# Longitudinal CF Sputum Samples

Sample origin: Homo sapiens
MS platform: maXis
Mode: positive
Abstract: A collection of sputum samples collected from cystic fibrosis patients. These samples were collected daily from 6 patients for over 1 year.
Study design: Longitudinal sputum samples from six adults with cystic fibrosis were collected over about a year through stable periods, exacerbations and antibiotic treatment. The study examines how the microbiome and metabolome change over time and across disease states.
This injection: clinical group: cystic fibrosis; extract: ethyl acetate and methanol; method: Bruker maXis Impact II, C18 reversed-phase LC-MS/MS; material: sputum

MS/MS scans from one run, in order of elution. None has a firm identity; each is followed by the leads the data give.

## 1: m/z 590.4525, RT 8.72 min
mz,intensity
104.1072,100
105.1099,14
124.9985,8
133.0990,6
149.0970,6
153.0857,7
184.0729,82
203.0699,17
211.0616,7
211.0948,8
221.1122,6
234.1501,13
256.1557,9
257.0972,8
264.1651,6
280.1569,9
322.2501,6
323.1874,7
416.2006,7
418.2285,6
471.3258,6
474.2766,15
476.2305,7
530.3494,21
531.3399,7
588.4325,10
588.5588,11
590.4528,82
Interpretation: A weak lead: LPC O-24:2, C32H64NO6P, [M+H]+.
Peak assignments: 590.4528 = precursor; 322.2501 = C16H37NO3P+; 203.0699 = C12H11O3+; 124.9985 = C2H6O4P+; 104.1072 = C5H14NO+

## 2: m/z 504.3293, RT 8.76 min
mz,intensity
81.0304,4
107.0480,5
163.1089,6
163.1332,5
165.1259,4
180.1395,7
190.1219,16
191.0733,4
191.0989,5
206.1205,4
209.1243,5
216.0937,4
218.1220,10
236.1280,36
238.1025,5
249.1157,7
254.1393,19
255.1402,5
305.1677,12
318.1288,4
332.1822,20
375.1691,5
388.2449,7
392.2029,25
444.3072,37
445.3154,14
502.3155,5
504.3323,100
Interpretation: Losses from the precursor: C2H4O2 to 444.3072. No formula scored well. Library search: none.

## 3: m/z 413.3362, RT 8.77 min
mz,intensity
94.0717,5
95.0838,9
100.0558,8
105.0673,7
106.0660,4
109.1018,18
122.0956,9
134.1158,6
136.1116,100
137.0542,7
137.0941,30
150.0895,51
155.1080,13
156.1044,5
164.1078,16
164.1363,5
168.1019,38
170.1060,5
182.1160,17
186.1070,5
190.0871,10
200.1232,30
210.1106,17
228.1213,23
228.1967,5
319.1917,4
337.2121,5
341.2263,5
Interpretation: Ion formula probably C23H45N2O4+. This scan alone may not settle the call.
Peak assignments: 228.1213 = C11H18NO4+; 168.1019 = C9H14NO2+; 136.1116 = C9H14N+; 122.0956 = C8H12N+; 109.1018 = C8H13+

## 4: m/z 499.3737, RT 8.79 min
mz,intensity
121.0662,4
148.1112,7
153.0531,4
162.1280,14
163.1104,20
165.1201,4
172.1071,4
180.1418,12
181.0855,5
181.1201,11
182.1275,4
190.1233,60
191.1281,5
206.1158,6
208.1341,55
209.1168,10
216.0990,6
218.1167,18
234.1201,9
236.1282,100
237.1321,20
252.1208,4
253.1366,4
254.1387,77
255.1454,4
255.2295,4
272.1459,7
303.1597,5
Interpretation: Ion formula probably C27H51N2O6+.
Peak assignments: 254.1387 = C13H20NO4+; 236.1282 = C13H18NO3+; 218.1167 = C13H16NO2+; 209.1168 = C12H17O3+; 181.0855 = C10H13O3+; 163.1104 = C11H15O+; 162.1280 = C11H16N+; 148.1112 = C10H14N+

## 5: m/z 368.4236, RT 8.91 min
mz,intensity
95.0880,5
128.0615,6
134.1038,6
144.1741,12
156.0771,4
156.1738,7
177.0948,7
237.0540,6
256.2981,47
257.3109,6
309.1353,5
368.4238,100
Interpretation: [M]+ of C25H54N; best candidate, uncertain: methyltrioctylammonium, CCCCCCCC[N+](C)(CCCCCCCC)CCCCCCCC. Likely class: Organonitrogen compounds.
Peak assignments: 368.4238 = precursor; 256.2981 = C17H38N+; 156.1738 = C10H22N+; 144.1741 = C9H22N+
Possible structures for C25H54N [M]+ (probability): 53% methyltrioctylammonium, CCCCCCCC[N+](C)(CCCCCCCC)CCCCCCCC; 47% something else

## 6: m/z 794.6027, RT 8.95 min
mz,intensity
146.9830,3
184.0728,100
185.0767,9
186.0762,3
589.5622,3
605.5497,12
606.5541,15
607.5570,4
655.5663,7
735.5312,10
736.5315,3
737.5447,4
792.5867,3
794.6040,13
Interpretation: Ion formula probably C46H85NO7P+. Another ion of the same compound would help confirm this.
Peak assignments: 794.6040 = precursor; 735.5312 = C43H76O7P+; 655.5663 = C43H75O4+; 606.5541 = C35H77NO4P+; 605.5497 = C39H73O4+

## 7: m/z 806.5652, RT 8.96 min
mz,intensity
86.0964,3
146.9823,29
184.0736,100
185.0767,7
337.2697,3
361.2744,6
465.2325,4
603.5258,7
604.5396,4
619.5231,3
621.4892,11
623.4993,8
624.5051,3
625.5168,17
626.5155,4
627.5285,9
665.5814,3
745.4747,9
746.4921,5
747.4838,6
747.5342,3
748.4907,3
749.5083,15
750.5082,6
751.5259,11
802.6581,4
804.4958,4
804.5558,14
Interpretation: A weak lead: PC 38:6, C46H80NO8P, [M+H]+.
Peak assignments: 751.5259 = C43H76O8P+; 750.5082 = C42H73NO8P+; 749.5083 = C43H74O8P+; 361.2744 = C23H37O3+

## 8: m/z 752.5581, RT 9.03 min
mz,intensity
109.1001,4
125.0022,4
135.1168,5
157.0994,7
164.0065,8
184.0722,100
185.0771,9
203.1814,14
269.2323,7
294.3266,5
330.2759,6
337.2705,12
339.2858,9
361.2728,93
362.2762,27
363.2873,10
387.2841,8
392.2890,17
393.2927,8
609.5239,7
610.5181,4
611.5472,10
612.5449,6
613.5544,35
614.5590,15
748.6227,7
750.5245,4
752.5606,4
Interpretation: Ion formula probably C41H80NNaO7P+. Another ion of the same compound would help confirm this.
Peak assignments: 752.5606 = precursor; 611.5472 = C36H77NaO3P+; 387.2841 = C23H40NaO3+; 361.2728 = C23H37O3+; 339.2858 = C19H40NaO3+; 337.2705 = C19H38NaO3+; 330.2759 = C20H37NNaO+; 135.1168 = C10H15+; 109.1001 = C8H13+

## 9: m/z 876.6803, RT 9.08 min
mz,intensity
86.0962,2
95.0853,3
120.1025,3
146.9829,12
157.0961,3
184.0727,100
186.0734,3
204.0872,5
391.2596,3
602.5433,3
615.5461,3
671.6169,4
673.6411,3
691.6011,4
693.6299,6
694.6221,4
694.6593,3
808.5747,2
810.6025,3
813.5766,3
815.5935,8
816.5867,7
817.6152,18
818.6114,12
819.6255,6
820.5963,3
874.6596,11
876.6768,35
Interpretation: Probably PC O-44:6, C52H94NO7P, as [M+H]+.
Peak assignments: 876.6768 = precursor; 819.6255 = C49H88O7P+; 146.9829 = C4H4O4P+

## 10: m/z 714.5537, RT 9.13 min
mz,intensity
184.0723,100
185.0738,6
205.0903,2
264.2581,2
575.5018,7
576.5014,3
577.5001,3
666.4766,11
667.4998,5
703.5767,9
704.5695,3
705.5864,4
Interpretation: A weak lead: SM 34:4;O2, C39H73N2O6P, [M+NH4]+.

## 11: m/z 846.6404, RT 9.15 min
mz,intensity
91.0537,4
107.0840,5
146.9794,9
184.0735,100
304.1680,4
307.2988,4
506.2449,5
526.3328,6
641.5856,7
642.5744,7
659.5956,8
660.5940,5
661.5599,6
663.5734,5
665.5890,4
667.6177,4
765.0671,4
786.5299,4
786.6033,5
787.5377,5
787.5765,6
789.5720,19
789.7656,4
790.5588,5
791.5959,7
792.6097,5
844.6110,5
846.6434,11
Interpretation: A weak lead: PC O-42:7, C50H88NO7P, [M+H]+. This scan alone may not settle the call.
Peak assignments: 846.6434 = precursor; 667.6177 = C49H79+; 659.5956 = C43H79O4+; 641.5856 = C43H77O3+; 307.2988 = C21H39O+; 304.1680 = C21H22NO+; 91.0537 = C7H7+

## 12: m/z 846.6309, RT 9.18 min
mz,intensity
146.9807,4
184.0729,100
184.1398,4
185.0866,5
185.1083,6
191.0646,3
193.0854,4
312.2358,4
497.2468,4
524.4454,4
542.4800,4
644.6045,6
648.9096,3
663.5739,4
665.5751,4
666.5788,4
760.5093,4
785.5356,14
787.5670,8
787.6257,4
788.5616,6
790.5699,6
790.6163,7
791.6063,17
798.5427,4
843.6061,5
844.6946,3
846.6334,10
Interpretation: A weak lead: PC O-42:7, C50H88NO7P, [M+H]+. This scan alone may not settle the call.
Peak assignments: 846.6334 = precursor; 790.5699 = C46H81NO7P+; 524.4454 = C35H58NO2+

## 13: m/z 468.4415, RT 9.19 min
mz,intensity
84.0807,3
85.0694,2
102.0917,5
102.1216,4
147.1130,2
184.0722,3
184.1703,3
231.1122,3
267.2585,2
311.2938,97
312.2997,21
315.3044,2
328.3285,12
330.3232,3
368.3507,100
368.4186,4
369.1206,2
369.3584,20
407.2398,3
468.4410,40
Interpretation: Tentatively CCCCCCCCCCCCCCCCCC(=O)OCCN1C(C)(C)CC(O)CC1(C)C or a related isomer (C29H57NO3, [M+H]+). Likely class: Fatty Acyls. This scan alone may not settle the call.
Peak assignments: 468.4410 = precursor; 368.3507 = C23H46NO2+; 311.2938 = C20H39O2+; 102.0917 = C5H12NO+
Possible structures for C29H57NO3 [M+H]+ (probability): 68% CCCCCCCCCCCCCCCCCC(=O)OCCN1C(C)(C)CC(O)CC1(C)C; 32% something else

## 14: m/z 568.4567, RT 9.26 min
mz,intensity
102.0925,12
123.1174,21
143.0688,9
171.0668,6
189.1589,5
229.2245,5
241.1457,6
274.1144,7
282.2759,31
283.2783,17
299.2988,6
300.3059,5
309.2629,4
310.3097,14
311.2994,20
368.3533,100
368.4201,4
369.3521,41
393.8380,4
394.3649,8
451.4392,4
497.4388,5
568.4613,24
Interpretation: Ion formula probably C33H62NO6+. This scan alone may not settle the call.

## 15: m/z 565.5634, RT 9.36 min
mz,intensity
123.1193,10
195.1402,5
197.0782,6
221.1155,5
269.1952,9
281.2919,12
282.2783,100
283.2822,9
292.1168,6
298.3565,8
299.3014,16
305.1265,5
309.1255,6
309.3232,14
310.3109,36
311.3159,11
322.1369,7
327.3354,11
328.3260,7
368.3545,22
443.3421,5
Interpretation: Tentatively N-[2-(hexadecanoylamino)ethyl]octadecanamide, CCCCCCCCCCCCCCCCCC(=O)NCCNC(=O)CCCCCCCCCCCCCCC or a related isomer (C36H72N2O2, [M+H]+). This scan alone may not settle the call.
Peak assignments: 327.3354 = C20H43N2O+; 310.3109 = C20H40NO+; 282.2783 = C18H36NO+
Possible structures for C36H72N2O2 [M+H]+ (probability): 68% N-[2-(hexadecanoylamino)ethyl]octadecanamide, CCCCCCCCCCCCCCCCCC(=O)NCCNC(=O)CCCCCCCCCCCCCCC; 32% something else

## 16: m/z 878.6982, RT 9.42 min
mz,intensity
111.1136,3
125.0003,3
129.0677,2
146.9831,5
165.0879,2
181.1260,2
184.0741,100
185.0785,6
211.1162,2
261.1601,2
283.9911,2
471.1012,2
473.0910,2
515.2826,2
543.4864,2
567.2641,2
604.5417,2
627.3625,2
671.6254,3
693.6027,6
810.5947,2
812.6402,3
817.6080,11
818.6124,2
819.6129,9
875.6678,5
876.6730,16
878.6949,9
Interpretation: Ion formula probably C47H97N3O9P+. Another ion of the same compound would help confirm this.

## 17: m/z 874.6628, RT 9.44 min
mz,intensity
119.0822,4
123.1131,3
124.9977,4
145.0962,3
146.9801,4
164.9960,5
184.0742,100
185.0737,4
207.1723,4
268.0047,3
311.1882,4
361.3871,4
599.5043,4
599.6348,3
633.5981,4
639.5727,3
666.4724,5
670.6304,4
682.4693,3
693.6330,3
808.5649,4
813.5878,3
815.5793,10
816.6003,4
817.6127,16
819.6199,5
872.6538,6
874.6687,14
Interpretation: Probably PC O-44:7, C52H92NO7P, as [M+H]+. This scan alone may not settle the call.
Peak assignments: 874.6687 = precursor; 819.6199 = C49H88O7P+

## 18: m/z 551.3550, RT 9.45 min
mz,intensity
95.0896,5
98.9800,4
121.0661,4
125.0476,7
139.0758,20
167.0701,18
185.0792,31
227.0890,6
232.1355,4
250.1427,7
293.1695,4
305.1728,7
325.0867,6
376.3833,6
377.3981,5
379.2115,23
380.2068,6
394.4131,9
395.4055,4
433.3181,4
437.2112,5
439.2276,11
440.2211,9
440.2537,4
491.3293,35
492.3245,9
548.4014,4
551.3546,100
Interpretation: Ion formula probably C29H52NaO8+. This scan alone may not settle the call.

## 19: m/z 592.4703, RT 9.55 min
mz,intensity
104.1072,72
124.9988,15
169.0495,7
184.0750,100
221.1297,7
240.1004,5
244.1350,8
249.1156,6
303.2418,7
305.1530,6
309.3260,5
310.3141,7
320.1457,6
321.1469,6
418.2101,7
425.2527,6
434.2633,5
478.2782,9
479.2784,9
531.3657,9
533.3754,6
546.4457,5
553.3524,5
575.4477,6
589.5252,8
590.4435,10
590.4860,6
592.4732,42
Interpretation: Ion formula C32H67NO6P+; adduct and structure open.
